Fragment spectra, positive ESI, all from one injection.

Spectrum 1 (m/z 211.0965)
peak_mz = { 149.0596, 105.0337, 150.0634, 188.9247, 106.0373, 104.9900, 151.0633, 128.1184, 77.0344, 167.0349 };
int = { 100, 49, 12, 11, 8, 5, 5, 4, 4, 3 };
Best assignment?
[M+H]+ of C11H14O4, probably 2-(2-Hydroxyethoxy)ethyl benzoate, O=C(OCCOCCO)c1ccccc1. A better scan would help confirm this. (p = 0.73). RT = 712 s.
Ranked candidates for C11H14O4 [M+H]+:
  0.73 2-(2-Hydroxyethoxy)ethyl benzoate, O=C(OCCOCCO)c1ccccc1
  0.27 not listed
Peaks:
  105.0337: C7H5O+ benzoyl
  149.0596: C9H9O2+ (*CCOC(=O)c1ccccc1)

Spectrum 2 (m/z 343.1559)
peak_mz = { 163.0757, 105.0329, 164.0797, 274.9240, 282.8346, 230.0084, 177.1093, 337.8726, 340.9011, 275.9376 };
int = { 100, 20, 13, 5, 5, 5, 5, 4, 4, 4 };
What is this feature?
Tentatively Di(propylene glycol) dibenzoate, CC(COCC(C)OC(=O)c1ccccc1)OC(=O)c1ccccc1 or a related isomer (C20H22O5, [M+H]+). A better scan would help confirm this. (p = 0.67). RT = 757 s.
Ranked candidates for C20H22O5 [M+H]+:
  0.42 Di(propylene glycol) dibenzoate, CC(COCC(C)OC(=O)c1ccccc1)OC(=O)c1ccccc1
  0.06 2-(2-benzoyloxypropoxy)propyl benzoate, CC(COC(=O)c1ccccc1)OCC(C)OC(=O)c1ccccc1
  0.04 3-(3-benzoyloxypropoxy)propyl benzoate, O=C(OCCCOCCCOC(=O)c1ccccc1)c1ccccc1
  0.48 not listed
Peaks:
  105.0329: C7H5O+
  163.0757: C10H11O2+ loss of C10H12O3

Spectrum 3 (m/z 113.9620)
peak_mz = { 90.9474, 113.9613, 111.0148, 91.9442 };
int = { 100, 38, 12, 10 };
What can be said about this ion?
Reads as inorganic or metal-containing ion. A better scan would help confirm this. (p = 0.73). RT = 775 s

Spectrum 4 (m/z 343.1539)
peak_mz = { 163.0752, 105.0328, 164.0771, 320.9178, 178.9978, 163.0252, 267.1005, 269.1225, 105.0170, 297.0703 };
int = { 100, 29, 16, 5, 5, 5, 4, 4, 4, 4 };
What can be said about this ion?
[M+H]+ of C20H22O5; probably Di(propylene glycol) dibenzoate, CC(COCC(C)OC(=O)c1ccccc1)OC(=O)c1ccccc1 or a near isomer. A better scan would help confirm this. (p = 0.73). RT = 720 s.
Ranked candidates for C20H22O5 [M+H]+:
  0.40 Di(propylene glycol) dibenzoate, CC(COCC(C)OC(=O)c1ccccc1)OC(=O)c1ccccc1
  0.09 2-(2-benzoyloxypropoxy)propyl benzoate, CC(COC(=O)c1ccccc1)OCC(C)OC(=O)c1ccccc1
  0.08 3-(3-benzoyloxypropoxy)propyl benzoate, O=C(OCCCOCCCOC(=O)c1ccccc1)c1ccccc1
  0.07 2-(1-benzoyloxypropan-2-yloxy)propyl benzoate, CC(COC(=O)c1ccccc1)OC(C)COC(=O)c1ccccc1
  0.36 not listed
Peaks:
  105.0328: C7H5O+
  163.0752: C10H11O2+ loss of C10H12O3
  267.1005: C17H15O3+ loss of C3H8O2

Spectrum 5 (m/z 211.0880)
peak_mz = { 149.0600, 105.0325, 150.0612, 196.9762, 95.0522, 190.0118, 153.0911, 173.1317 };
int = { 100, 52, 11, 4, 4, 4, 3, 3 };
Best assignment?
Ranked ion formulas (unconfirmed): C11H16O2P+, score 0.09. RT = 773 s

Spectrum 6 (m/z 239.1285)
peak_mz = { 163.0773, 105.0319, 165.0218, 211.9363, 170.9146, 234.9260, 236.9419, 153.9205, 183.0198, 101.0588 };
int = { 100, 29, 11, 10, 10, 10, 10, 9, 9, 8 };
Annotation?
Ion formula C13H19O4+; adduct and structure open. A better scan would help confirm this. Much of the strong signal is not assigned to this ion. RT = 723 s

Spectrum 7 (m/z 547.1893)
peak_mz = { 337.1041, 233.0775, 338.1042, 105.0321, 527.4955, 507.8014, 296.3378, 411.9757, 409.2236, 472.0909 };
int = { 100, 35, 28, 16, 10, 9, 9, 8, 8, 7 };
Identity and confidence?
Tentative composition C30H31N2O6S+. A better scan would help confirm this. (p = 0.78). RT = 696 s.
Peaks:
  233.0775: C8H13N2O6+
  337.1041: C24H17S+
  338.1042: C16H20NO5S+

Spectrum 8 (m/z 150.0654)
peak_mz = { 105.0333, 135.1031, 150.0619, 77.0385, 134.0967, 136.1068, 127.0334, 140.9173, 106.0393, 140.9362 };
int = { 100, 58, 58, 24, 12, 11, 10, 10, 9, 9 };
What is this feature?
Tentative composition C7H8N3O+. A better scan would help confirm this. RT = 708 s

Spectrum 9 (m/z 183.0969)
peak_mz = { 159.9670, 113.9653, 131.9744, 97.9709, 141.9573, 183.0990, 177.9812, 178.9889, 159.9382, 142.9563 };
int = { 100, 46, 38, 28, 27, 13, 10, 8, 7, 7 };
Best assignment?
Reads as inorganic or metal-containing ion. (p = 0.80). RT = 726 s

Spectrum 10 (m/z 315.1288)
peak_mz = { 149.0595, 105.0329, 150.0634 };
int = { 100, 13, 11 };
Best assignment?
Ranked ion formulas (unconfirmed): C11H23O10+, score 0.48. RT = 756 s

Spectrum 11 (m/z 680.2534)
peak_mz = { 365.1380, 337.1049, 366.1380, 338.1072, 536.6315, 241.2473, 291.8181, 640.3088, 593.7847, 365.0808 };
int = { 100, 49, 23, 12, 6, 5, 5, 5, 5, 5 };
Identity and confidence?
Ranked ion formulas (unconfirmed): C32H42NO15+, score 0.17; C30H43NNaO15+, score 0.09. RT = 781 s

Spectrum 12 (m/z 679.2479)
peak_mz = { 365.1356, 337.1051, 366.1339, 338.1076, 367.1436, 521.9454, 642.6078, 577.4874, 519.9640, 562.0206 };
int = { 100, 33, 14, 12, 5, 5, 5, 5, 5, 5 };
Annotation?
Tentative composition C35H35N8O5S+. A better scan would help confirm this. (p = 0.70). RT = 738 s.
Ranked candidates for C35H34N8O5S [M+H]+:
  0.19 [C-]#[N+]C(=Cc1cc2c(s1)-c1ccc(N(C)CCOC(=O)NCc3ccc(COc4nc(N)nc5nc[nH]c45)cc3)cc1C2(C)C)C(=O)OC
  0.06 COC(=O)C(C#N)=Cc1cc2c(s1)-c1ccc(N(C)CCOC(=O)NCc3ccc(COc4nc(N)nc5nc[nH]c45)cc3)cc1C2(C)C
  0.75 not listed

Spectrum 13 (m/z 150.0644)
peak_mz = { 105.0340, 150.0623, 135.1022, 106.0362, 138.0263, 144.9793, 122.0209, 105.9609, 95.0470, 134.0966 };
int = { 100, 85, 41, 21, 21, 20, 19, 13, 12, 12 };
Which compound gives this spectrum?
No annotation. RT = 752 s

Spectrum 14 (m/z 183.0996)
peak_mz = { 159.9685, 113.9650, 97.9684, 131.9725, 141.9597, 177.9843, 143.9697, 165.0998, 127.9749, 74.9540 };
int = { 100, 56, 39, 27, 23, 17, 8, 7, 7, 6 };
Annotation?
Reads as inorganic or metal-containing ion. (p = 0.80). RT = 749 s

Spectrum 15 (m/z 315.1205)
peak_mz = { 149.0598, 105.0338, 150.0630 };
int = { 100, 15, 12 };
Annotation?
[M+H]+ of C18H18O5; probably Diethylene glycol dibenzoate, O=C(OCCOCCOC(=O)c1ccccc1)c1ccccc1 or a near isomer. (p = 0.89). RT = 714 s.
Ranked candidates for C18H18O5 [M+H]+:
  0.42 Diethylene glycol dibenzoate, O=C(OCCOCCOC(=O)c1ccccc1)c1ccccc1
  0.58 not listed
Peaks:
  105.0338: C7H5O+
  149.0598: C9H9O2+ loss of C9H10O3

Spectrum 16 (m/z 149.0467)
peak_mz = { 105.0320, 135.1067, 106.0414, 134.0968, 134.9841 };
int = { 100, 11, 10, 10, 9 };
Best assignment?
Tentative composition C6H5N4O+. A better scan would help confirm this. (p = 0.58). RT = 759 s.
Peaks:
  105.0320: C5H3N3+•

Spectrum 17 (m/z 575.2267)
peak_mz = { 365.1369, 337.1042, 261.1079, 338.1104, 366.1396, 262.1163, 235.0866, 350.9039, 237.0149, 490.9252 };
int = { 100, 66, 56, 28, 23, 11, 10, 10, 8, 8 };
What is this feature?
Ion C31H36NaO9+, likely [M+Na]+ of C31H36O9; structure open. (p = 0.76). RT = 752 s.
Peaks:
  261.1079: C13H18NaO4+
  262.1163: C13H19NaO4+•
  337.1042: C18H18NaO5+

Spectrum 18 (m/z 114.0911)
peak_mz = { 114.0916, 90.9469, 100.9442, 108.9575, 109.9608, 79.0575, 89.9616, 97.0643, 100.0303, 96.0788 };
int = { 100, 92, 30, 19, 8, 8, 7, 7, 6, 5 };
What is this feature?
Ion formula C6H12NO+; adduct and structure open. A better scan would help confirm this. RT = 704 s

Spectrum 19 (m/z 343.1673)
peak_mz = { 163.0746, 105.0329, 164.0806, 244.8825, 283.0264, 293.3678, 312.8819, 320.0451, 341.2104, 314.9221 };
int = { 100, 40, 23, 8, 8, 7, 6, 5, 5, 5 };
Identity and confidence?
Ranked ion formulas (unconfirmed): C17H28O5P+, score 0.14. RT = 731 s

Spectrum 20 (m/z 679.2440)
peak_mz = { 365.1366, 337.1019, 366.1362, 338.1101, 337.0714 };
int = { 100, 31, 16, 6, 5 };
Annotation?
Tentative composition C35H35N8O5S+. A better scan would help confirm this. (p = 0.72). RT = 762 s.
Ranked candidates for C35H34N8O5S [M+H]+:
  0.20 [C-]#[N+]C(=Cc1cc2c(s1)-c1ccc(N(C)CCOC(=O)NCc3ccc(COc4nc(N)nc5nc[nH]c45)cc3)cc1C2(C)C)C(=O)OC
  0.10 COC(=O)C(C#N)=Cc1cc2c(s1)-c1ccc(N(C)CCOC(=O)NCc3ccc(COc4nc(N)nc5nc[nH]c45)cc3)cc1C2(C)C
  0.70 not listed

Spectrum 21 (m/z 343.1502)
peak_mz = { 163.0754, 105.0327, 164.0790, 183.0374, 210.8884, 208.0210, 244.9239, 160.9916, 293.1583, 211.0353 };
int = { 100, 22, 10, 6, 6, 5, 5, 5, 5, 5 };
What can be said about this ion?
Ranked ion formulas (unconfirmed): C15H23N2O7+, score 0.15. RT = 749 s

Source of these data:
Organism: Homo sapiens
Mass spectrometer: maXis
This injection: material: feces
Project: Danone fermentation study
